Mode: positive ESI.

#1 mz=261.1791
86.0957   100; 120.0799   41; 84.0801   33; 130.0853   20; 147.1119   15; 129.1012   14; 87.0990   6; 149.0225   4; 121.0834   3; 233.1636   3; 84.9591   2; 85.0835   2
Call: Ion formula probably C12H25N2O4+. Confidence 0.59. It comes off at 10.5 min.
Peaks:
147.1119 C6H15N2O2+
130.0853 C6H12NO2+
129.1012 C6H13N2O+
120.0799 C8H10N+
86.0957 C5H12N+
84.0801 C5H10N+

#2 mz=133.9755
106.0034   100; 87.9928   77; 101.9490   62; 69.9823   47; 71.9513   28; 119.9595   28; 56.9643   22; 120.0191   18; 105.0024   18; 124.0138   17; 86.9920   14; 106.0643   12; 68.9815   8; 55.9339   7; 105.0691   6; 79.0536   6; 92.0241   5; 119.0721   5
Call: Losses from the precursor: CH4O to 101.9490. It comes off at 10.5 min.

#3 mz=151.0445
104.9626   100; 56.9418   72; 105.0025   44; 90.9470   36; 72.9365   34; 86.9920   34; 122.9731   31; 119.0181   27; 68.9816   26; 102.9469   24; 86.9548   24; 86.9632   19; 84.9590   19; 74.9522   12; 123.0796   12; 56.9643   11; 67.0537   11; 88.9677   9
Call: Losses from the precursor: CH4O to 119.0181, C2H6O to 105.0025. It comes off at 10.5 min.

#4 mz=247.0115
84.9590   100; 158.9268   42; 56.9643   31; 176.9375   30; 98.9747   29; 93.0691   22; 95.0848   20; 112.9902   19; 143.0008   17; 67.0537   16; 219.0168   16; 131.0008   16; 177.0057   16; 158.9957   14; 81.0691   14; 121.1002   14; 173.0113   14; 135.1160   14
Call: Probably not a sample metabolite as such: calcium adduct ion, CaC7H11O7+. Confidence 0.58. It comes off at 10.6 min.

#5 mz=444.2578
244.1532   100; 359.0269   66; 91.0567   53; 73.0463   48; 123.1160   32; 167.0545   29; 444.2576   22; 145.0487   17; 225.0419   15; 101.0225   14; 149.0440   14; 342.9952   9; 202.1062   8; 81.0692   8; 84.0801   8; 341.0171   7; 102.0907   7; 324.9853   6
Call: Likely siloxane background ion. Confidence 0.95. It comes off at 10.6 min.

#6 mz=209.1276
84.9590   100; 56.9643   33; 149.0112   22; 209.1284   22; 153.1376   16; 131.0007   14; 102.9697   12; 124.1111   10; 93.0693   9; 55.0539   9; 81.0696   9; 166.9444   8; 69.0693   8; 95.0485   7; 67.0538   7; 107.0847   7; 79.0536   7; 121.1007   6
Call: Ion formula probably C11H17N2O2+. Much of the strong signal is not assigned to this ion. It comes off at 10.6 min.

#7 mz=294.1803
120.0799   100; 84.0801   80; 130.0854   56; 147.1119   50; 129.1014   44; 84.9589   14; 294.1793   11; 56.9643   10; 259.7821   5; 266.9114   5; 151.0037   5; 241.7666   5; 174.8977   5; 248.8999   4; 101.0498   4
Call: Tentatively phenylalanyllysine, NCCCCC(NC(=O)C(N)Cc1ccccc1)C(=O)O or a related isomer (C15H23N3O3, [M+H]+). Confidence 0.52. It comes off at 10.6 min.
Candidates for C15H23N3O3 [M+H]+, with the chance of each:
phenylalanyllysine, NCCCCC(NC(=O)C(N)Cc1ccccc1)C(=O)O: 0.42
not listed: 0.58
Peaks:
294.1793 precursor
147.1119 C6H15N2O2+
130.0854 C6H12NO2+
129.1014 C6H13N2O+
120.0799 C8H10N+
84.0801 C5H10N+

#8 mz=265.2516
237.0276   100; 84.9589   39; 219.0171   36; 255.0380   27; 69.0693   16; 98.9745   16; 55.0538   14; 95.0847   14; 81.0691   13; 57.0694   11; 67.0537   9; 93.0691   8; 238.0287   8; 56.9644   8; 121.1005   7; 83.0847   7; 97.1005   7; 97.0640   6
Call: The ion is C18H33O+. Much of the strong signal is not assigned to this ion. It comes off at 10.6 min.

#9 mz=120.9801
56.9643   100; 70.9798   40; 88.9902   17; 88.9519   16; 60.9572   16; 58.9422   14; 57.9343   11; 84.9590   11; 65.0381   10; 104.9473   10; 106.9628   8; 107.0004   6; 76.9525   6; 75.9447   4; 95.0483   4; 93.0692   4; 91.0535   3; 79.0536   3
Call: Likely inorganic or metal-containing ion. Confidence 0.80. It comes off at 10.6 min.

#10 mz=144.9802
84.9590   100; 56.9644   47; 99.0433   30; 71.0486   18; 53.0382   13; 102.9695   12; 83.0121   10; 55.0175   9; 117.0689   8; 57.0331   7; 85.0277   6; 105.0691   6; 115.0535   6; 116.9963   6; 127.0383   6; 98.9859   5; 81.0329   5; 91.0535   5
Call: Losses from the precursor: C2H2O to 102.9695, C2H4O2 to 84.9590. Low-mass fragments fit 83.0121 C4H3O2+. It comes off at 10.6 min.

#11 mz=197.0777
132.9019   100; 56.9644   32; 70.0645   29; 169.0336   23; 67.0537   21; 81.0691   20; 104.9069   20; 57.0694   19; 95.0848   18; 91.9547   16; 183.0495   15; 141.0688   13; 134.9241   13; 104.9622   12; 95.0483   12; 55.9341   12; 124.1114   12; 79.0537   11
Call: Low-mass fragments fit 95.0848 C7H11+, 81.0691 C6H9+, 67.0537 C5H7+, 57.0694 C4H9+. It comes off at 10.6 min.

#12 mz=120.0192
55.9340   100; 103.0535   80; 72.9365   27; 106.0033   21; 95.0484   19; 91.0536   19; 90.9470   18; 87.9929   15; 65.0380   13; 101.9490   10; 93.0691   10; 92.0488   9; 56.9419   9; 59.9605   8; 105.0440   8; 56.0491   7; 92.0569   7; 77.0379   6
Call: Losses from the precursor: CH4O to 87.9929. Low-mass fragments fit 65.0380 C5H5+, 56.0491 C3H6N+. It comes off at 10.7 min.

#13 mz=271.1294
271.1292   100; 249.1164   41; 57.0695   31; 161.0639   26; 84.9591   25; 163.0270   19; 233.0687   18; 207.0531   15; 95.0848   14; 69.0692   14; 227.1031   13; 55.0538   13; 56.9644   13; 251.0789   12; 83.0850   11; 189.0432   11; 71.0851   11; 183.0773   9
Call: Low-mass fragments fit 95.0848 C7H11+, 83.0850 C6H11+, 71.0851 C5H11+, 69.0692 C5H9+, 57.0695 C4H9+, 55.0538 C4H7+. It comes off at 10.7 min.

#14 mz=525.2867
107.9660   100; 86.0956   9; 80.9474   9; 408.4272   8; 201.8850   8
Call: Ion formula probably C22H46NaO12+. Another ion of the same compound would help confirm this. Much of the strong signal is not assigned to this ion. It comes off at 10.7 min.

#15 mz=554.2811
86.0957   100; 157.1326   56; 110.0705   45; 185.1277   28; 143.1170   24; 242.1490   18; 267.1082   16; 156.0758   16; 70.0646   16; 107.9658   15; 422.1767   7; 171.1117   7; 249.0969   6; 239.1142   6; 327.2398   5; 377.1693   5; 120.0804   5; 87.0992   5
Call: Tentative formulas, best first: C28H41N3NaO7+ (score 0.16, explains 90%). Low-mass fragments fit 171.1117 C8H15N2O2+, 157.1326 C8H17N2O+, 156.0758 C6H10N3O2+, 143.1170 C7H15N2O+, 110.0705 C5H8N3+, 86.0957 C5H12N+, 70.0646 C4H8N+. Possible markers: 110.0705 (histidine immonium), 86.0957 (leucine or isoleucine immonium), 70.0646 (proline immonium). It comes off at 10.7 min.

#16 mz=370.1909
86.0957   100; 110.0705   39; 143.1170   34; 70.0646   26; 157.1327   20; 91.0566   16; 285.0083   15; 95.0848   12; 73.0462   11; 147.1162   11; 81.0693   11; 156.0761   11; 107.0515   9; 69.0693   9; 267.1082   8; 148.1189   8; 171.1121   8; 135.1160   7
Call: Low-mass fragments fit 171.1121 C8H15N2O2+, 157.1327 C8H17N2O+, 156.0761 C6H10N3O2+, 147.1162 C11H15+, 143.1170 C7H15N2O+, 135.1160 C10H15+, 110.0705 C5H8N3+, 95.0848 C7H11+, 86.0957 C5H12N+, 81.0693 C6H9+, 70.0646 C4H8N+, 69.0693 C5H9+. Possible markers: 110.0705 (histidine immonium), 86.0957 (leucine or isoleucine immonium), 70.0646 (proline immonium). It comes off at 10.8 min.

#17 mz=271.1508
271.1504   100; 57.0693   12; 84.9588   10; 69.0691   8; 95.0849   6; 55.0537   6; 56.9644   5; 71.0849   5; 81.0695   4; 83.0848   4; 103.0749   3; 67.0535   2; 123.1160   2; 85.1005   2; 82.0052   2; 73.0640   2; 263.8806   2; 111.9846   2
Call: Low-mass fragments fit 103.0749 C5H11O2+, 95.0849 C7H11+, 85.1005 C6H13+, 83.0848 C6H11+, 81.0695 C6H9+, 73.0640 C4H9O+, 71.0849 C5H11+, 69.0691 C5H9+, 67.0535 C5H7+, 57.0693 C4H9+, 55.0537 C4H7+. It comes off at 10.8 min.

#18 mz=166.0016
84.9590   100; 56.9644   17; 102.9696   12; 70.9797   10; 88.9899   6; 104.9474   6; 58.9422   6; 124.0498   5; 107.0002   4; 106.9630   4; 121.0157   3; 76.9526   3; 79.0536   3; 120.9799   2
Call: Likely inorganic or metal-containing ion. Confidence 0.80. It comes off at 10.8 min.

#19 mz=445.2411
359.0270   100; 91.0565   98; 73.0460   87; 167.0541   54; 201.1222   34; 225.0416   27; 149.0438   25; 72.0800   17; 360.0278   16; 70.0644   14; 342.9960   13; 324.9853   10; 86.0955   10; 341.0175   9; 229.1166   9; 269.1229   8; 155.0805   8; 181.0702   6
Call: Likely siloxane background ion. Confidence 0.95. It comes off at 10.8 min.

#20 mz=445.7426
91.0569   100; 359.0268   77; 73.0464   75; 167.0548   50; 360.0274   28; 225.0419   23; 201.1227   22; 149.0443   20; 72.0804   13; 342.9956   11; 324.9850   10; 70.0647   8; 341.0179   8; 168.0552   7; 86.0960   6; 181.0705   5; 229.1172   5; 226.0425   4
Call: Likely siloxane background ion. Confidence 0.95. It comes off at 10.8 min.

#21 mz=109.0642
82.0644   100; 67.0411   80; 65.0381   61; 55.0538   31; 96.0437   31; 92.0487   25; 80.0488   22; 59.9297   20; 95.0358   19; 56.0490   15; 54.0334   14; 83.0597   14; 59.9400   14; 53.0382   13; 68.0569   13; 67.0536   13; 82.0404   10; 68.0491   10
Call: Likely formula C7H8O ([M+H]+, ion C7H9O+). Much of the strong signal is not assigned to this ion. It comes off at 10.8 min.

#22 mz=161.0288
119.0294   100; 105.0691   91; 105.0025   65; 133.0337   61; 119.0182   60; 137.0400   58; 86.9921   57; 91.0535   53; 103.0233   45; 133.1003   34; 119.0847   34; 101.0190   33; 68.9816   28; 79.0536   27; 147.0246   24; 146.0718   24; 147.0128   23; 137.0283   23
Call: Losses from the precursor: CO to 133.0337, C2H2O to 119.0182. It comes off at 10.9 min.

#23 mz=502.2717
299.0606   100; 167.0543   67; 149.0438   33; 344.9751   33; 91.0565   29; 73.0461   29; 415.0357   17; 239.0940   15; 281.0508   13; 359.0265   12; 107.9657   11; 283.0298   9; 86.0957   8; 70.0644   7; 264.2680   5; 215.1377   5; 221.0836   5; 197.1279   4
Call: Low-mass fragments fit 149.0438 C5H9O5+, 86.0957 C5H12N+, 70.0644 C4H8N+. It comes off at 10.9 min.

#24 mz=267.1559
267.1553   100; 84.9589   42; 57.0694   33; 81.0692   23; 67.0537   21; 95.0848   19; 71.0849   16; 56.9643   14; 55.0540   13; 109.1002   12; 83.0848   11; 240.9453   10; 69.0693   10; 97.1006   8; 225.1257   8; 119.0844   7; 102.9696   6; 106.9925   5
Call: The ion is C11H19N6O2+. Possibly formed in the source. Confidence 0.96. It comes off at 10.9 min.
Peaks:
267.1553 precursor
97.1006 C7H13+
95.0848 C7H11+
83.0848 C6H11+
81.0692 C6H9+
71.0849 C5H11+
69.0693 C5H9+
67.0537 C5H7+
57.0694 C4H9+
55.0540 C4H7+

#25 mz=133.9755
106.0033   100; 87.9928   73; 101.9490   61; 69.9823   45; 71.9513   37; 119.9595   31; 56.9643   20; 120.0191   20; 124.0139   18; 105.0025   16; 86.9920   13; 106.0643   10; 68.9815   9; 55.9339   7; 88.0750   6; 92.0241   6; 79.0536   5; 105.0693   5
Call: Losses from the precursor: CH4O to 101.9490. It comes off at 10.9 min.

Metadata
Species: Homo sapiens
Instrument: Orbitrap Fusion Lumos
Run details: group: suite 3 material B; extract: cold ethanol protein precipitation; material: plasma (NIST RM 8231 suite); method: C18 HSS T3, positive mode
Data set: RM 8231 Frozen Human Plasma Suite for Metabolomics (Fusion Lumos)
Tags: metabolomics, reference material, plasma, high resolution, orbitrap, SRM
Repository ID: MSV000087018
